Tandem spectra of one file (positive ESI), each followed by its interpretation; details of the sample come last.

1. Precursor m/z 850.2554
{"msms": [[355.0603,999],[299.0488,357],[356.0612,356],[359.0189,354],[371.0918,287,"C23H15O5+"],[223.0448,216,"C7H11O8+"],[429.0823,213,"C21H17O10+"],[357.0583,208],[284.9959,199,"C6H7NO12+•"],[372.0928,116]]}
What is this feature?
Ion formula probably C42H44NO18+. Another ion of the same compound would help confirm this. RT = 7.6 min

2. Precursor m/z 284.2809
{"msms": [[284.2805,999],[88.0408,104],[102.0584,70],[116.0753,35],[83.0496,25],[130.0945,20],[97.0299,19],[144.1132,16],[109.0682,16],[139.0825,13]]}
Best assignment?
By mass alone: 83.0496 C5H7O+. RT = 6.3 min

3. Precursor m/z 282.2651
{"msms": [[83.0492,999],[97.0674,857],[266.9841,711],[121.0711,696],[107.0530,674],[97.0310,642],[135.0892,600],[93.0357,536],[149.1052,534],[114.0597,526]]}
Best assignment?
No annotation. RT = 5.9 min

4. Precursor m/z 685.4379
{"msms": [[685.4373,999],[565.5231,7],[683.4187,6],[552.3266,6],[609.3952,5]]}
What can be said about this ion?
Ion formula C42H63NaO4P+; adduct and structure open. Another ion of the same compound would help confirm this. RT = 8.3 min

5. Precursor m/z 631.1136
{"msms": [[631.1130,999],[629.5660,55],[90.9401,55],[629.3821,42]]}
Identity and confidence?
Reads as inorganic or metal-containing ion. A better scan would help confirm this. RT = 8.2 min

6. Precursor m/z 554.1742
{"msms": [[355.0604,999],[223.0450,973],[299.0487,842],[225.0244,694,"C10H10ClN2S+"],[284.9963,613],[356.0613,406],[300.0499,270],[281.0367,241],[357.0581,201],[224.0457,191]]}
What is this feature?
Ion formula probably C26H29ClN7O3S+. Another ion of the same compound would help confirm this. RT = 6.2 min

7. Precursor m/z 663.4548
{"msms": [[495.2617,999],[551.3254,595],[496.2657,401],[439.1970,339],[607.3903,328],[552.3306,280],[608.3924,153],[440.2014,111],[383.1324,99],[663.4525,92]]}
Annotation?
Ion formula C42H64O4P+; adduct and structure open. A better scan would help confirm this. RT = 7.3 min

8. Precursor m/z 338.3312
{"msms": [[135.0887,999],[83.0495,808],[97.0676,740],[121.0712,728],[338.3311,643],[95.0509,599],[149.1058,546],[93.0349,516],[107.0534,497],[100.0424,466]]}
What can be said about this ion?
By mass alone: 83.0495 C5H7O+. RT = 6.8 min

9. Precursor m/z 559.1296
{"msms": [[559.1295,999,"C26H25ClN6NaO3S+ (precursor)"],[357.0575,113],[301.0475,79],[223.0451,72],[225.0294,67],[299.0500,53],[286.9934,52],[227.0225,46],[356.0615,42,"C18H15ClN3OS+"],[284.9950,40]]}
Identity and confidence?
Ion formula probably C26H25ClN6NaO3S+. A better scan would help confirm this. RT = 6.2 min.
Structure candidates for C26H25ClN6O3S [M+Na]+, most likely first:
N#CCCN(C1CCCC1)S(=O)(=O)c1ccc(Nc2ncc3c(n2)-c2ccc(Cl)cc2NC(=O)C3)cc1 (0.08)
[C-]#[N+]CCN(C1CCCC1)S(=O)(=O)c1ccc(Nc2ncc3c(n2)-c2ccc(Cl)cc2NC(=O)C3)cc1 (0.03)
something else (0.89)

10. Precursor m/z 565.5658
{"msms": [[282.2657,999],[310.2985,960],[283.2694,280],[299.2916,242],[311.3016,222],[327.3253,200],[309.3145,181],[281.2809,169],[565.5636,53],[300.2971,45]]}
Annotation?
Ranked ion formulas (unconfirmed): C36H73N2O2+ (45% of fragment height). RT = 7.1 min

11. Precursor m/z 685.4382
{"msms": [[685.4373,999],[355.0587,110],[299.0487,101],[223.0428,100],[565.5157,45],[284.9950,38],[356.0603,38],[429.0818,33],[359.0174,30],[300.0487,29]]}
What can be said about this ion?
Ion formula probably C42H63NaO4P+. Another ion of the same compound would help confirm this. RT = 7.4 min

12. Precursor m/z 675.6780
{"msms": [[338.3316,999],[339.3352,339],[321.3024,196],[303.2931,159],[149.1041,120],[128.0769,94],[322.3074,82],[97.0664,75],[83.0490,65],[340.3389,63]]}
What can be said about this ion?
By mass alone: 83.0490 C5H7O+. RT = 6.8 min

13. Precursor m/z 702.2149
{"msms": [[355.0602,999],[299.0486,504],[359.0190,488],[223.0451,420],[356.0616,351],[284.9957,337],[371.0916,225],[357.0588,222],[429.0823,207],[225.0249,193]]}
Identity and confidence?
Ranked ion formulas (unconfirmed): C32H36N3O15+ (93% of fragment height). RT = 6.8 min

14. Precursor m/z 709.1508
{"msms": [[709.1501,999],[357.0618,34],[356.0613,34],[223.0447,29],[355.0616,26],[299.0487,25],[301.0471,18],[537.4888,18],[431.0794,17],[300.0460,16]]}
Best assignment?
Ranked ion formulas (unconfirmed): C31H30N2NaO16+ (82% of fragment height). RT = 6.3 min

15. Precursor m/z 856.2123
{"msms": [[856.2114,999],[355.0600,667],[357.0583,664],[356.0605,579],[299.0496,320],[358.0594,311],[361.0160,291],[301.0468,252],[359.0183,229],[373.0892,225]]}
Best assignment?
Ion formula probably C42H40NaO18+. The selected precursor is its M+1 isotope peak. RT = 7.5 min

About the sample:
MS platform: impact HD
Sample metadata: run type: pooled QC
Title: Human Skin Microbiome Isolates
MassIVE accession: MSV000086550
